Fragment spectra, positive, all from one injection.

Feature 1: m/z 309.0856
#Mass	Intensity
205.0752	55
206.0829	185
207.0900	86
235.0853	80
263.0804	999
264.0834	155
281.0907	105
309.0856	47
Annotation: Composition C17H13N2O4+; not identified further. Retention time: 4.6 min.

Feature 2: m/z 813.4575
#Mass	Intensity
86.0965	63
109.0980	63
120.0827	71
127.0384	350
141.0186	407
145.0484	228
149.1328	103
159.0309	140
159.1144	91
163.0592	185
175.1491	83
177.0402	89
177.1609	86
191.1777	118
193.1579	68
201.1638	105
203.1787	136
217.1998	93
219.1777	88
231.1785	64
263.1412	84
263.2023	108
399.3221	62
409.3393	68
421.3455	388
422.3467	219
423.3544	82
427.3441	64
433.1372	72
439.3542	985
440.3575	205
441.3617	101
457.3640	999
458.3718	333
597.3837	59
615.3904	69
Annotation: Small ions: 149.1328 C11H17+, 86.0965 C5H12N+. Retention time: 4.7 min.

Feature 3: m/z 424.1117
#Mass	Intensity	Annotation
206.0824	42	C11H12NO3+
263.0804	999	C13H13NO5+•
264.0835	175
281.0902	279
282.0941	60
291.0754	72
309.0851	193
310.0876	47
424.1112	54	C21H18N3O7+ precursor
Annotation: C21H18N3O7+; most likely C21H17N3O7 as [M+H]+. No structure assigned. Retention time: 4.7 min.
Chance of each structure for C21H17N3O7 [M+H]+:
O=C(O)CC(NC(=O)c1cc2c([nH]c3ccccc32)c(-c2ccc(CO)o2)n1)C(=O)O (in silico) (0.17)
other (0.83)

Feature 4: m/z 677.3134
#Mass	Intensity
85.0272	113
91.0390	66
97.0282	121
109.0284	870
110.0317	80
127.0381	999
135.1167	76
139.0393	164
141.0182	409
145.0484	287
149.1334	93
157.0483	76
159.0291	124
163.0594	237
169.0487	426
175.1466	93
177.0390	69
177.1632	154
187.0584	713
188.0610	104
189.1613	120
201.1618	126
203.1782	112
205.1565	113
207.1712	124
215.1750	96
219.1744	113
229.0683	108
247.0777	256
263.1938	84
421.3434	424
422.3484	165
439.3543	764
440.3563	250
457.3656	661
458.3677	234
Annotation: Small ions: 149.1334 C11H17+, 135.1167 C10H15+, 91.0390 C3H7O3+. Retention time: 4.8 min.

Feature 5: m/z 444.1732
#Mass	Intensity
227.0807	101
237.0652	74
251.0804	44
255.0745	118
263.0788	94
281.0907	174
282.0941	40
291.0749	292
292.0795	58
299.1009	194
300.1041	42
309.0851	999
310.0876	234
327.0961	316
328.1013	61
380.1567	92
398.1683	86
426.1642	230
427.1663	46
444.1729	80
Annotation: Losses from the precursor: H2O to 426.1642. Retention time: 4.9 min.

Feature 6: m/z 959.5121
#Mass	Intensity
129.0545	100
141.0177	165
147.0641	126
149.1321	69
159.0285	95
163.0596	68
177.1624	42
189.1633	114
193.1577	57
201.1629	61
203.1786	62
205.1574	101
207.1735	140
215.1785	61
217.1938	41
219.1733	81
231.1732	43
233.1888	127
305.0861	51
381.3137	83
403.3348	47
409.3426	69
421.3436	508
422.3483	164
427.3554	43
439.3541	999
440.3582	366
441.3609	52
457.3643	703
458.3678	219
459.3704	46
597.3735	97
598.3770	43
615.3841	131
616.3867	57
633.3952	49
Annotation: Ion formula probably C48H77O19+. What was isolated is the M+2 isotope of that ion. Retention time: 4.9 min.

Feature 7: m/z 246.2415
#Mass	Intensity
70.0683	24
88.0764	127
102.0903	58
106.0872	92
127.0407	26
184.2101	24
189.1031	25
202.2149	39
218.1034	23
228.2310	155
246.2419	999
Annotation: Losses from the precursor: H2O to 228.2310. Small ions: 88.0764 C4H10NO+. Retention time: 5.0 min.

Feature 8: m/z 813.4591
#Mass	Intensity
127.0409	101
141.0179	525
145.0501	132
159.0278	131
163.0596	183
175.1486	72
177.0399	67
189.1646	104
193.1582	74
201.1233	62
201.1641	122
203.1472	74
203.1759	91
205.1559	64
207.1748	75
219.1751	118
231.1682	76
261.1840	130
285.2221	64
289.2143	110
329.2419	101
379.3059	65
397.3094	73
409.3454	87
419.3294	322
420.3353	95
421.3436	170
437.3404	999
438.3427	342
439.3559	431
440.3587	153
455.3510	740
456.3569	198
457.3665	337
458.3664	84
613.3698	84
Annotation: Ion formula probably C42H69O15+. A better scan would help confirm this. Retention time: 5.3 min.

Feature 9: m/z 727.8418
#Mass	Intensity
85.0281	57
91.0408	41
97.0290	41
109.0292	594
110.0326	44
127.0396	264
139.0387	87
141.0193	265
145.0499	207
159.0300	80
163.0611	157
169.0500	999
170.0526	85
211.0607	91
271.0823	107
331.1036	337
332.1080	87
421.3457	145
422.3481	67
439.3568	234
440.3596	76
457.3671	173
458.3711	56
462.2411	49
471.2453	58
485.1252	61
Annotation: Small ions: 109.0292 C6H5O2+, 85.0281 C4H5O2+. Retention time: 5.4 min.

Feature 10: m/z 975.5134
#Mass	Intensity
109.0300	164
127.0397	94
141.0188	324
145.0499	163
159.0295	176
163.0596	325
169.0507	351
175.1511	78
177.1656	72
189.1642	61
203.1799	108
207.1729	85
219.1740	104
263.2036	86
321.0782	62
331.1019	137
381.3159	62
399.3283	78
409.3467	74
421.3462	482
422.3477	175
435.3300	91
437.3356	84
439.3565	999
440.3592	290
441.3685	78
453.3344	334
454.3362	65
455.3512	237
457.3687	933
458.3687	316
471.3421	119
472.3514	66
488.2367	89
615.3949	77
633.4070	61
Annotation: Composition C48H79O20+; not identified further. A better scan would help confirm this. Retention time: 5.4 min.

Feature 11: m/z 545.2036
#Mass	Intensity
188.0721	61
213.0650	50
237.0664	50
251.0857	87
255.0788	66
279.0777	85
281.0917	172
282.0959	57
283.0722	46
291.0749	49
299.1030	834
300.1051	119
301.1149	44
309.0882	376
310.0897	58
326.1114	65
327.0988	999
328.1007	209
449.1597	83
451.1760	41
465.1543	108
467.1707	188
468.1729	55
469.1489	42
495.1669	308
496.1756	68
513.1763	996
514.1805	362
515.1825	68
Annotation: Ion formula probably C28H33O11+. A better scan would help confirm this. Some main peaks are unassigned, so the spectrum may be mixed. Retention time: 5.4 min.

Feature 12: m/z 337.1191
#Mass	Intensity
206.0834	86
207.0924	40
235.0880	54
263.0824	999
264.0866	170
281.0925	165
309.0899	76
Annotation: Likely metal adduct ion. Retention time: 5.8 min.

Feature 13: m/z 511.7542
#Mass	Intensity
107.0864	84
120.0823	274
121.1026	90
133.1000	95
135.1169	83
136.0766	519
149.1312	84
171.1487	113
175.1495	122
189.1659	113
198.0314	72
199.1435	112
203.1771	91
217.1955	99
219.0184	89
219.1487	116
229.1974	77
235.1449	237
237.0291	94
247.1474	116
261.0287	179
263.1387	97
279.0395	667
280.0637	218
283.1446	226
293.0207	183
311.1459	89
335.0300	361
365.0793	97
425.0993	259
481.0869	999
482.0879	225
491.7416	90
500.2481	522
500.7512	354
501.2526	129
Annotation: Small ions: 136.0766 C8H10NO+, 135.1169 C10H15+, 121.1026 C9H13+, 120.0823 C8H10N+, 107.0864 C8H11+. Commonly read as 136.0766 (tyrosine immonium), 120.0823 (phenylalanine immonium), though other structures fit. Retention time: 5.8 min.

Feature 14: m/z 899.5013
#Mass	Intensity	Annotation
115.0381	60
133.0503	61	C5H9O4+
135.1166	55	C10H15+
141.0190	296	C6H5O4+
159.0297	90	C6H7O5+
161.1339	55	C12H17+
177.0412	55	C6H9O6+
189.1645	73	C14H21+
191.1800	53	C14H23+
193.1619	45
203.1803	125	C15H23+
211.0600	67	C10H11O5+
215.1790	63
217.1953	83	C16H25+
219.1793	77
221.1898	137	C15H25O+
229.1946	58
233.1938	66
247.2055	87	C17H27O+
315.2709	54	C22H35O+
383.3323	54	C27H43O+
405.3541	76	C30H45+
411.3622	45	C29H47O+
423.3637	999	C30H47O+
424.3656	280
425.3694	52
441.3728	888	C30H49O2+
442.3743	341
581.3789	69
599.3932	168
600.3972	80
Annotation: [M+H]+ of C46H74O17; a weak lead is CC1(C)CC(O)C2(C)CCC3(C)C(=CCC4C5(C)CCC(OC6OC(C(=O)O)C(O)C(O)C6OC6OCC(O)C(O)C6OC6OCC(O)C(O)C6O)C(C)(CO)C5CCC43C)C2C1 or something close to it. Retention time: 5.9 min.
Chance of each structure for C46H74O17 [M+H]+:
CC1(C)CC(O)C2(C)CCC3(C)C(=CCC4C5(C)CCC(OC6OC(C(=O)O)C(O)C(O)C6OC6OCC(O)C(O)C6OC6OCC(O)C(O)C6O)C(C)(CO)C5CCC43C)C2C1 (0.25)
other (0.75)

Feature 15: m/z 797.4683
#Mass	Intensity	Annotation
109.1019	51	C8H13+
135.1178	51	C10H15+
141.0187	457	C6H5O4+
145.0505	87	C6H9O4+
149.1336	58	C11H17+
159.0293	143	C6H7O5+
161.1335	48	C12H17+
163.0607	198	C6H11O5+
163.1492	61	C12H19+
175.1488	59	C13H19+
177.0402	73	C6H9O6+
177.1646	80	C13H21+
189.1646	85	C14H21+
191.1807	63	C14H23+
193.1600	50	C13H21O+
201.1645	69	C15H21+
203.1806	209	C15H23+
205.1596	51	C14H21O+
207.1752	72	C14H23O+
215.1802	73	C16H23+
217.1958	144	C16H25+
219.1750	84	C15H23O+
221.1907	119	C15H25O+
229.1962	62	C17H25+
233.1910	86	C16H25O+
247.2065	104	C17H27O+
315.2691	57	C22H35O+
365.3205	46	C27H41+
383.3319	72	C27H43O+
405.3523	137	C30H45+
423.3629	999	C30H47O+
424.3663	338
425.3706	58
441.3734	811	C30H49O2+
442.3770	279
599.3935	112
Annotation: [M+H]+ of C42H68O14; a weak lead is Soyasaponin III, CC1(C)CC(O)C2(C)CCC3(C)C(=CCC4C5(C)CCC(OC6OC(C(=O)O)C(O)C(O)C6OC6OC(CO)C(O)C(O)C6O)C(C)(CO)C5CCC43C)C2C1 or something close to it. Likely class: Prenol lipids. Retention time: 5.9 min.
Chance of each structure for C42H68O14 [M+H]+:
Soyasaponin III, CC1(C)CC(O)C2(C)CCC3(C)C(=CCC4C5(C)CCC(OC6OC(C(=O)O)C(O)C(O)C6OC6OC(CO)C(O)C(O)C6O)C(C)(CO)C5CCC43C)C2C1 (0.69)
CC1(C)CC2C3=CCC4C5(C)CCC(OC6OC(C(=O)O)C(O)C(O)C6OC6OC(CO)C(O)C(O)C6O)C(C)(CO)C5CCC4(C)C3(C)CCC2(C)CC1O (0.07)
other (0.24)

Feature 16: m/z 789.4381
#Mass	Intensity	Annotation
305.0160	12	C10H9O11+
313.0516	23
331.0641	267	C11H16NaO10+
332.0680	37
412.2083	15
423.3597	14	C28H48NaO+
469.7321	11
481.3650	35	C30H50NaO3+
482.3736	12
557.2460	12
632.3955	50
632.8951	34
633.3976	20
786.4288	22
786.9335	20
787.4251	11
789.4396	999	C41H66NaO13+ precursor
Annotation: [M+Na]+ of C41H66O13; probably Soyasaponin IV, CC1(C)CC(O)C2(C)CCC3(C)C(=CCC4C5(C)CCC(OC6OC(C(=O)O)C(O)C(O)C6OC6OCC(O)C(O)C6O)C(C)(CO)C5CCC43C)C2C1 or a near isomer. Retention time: 6.0 min.
Chance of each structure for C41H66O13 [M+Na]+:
Soyasaponin IV, CC1(C)CC(O)C2(C)CCC3(C)C(=CCC4C5(C)CCC(OC6OC(C(=O)O)C(O)C(O)C6OC6OCC(O)C(O)C6O)C(C)(CO)C5CCC43C)C2C1 (0.32)
CC1(C)CC(O)C2(C)CCC3(C)C(=CCC4C5(C)CCC(OC6OC(C(=O)O)C(O)C(O)C6OC6OC(CO)C(O)C6O)C(C)(CO)C5CCC43C)C2C1 (0.04)
other (0.64)

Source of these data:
Source given for the study: food metagenome
Instrument: maXis
Material: food and beverage
Method: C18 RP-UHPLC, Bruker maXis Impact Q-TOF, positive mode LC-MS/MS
Extract: ethanol
Project: Global Foodomics dataset 3500
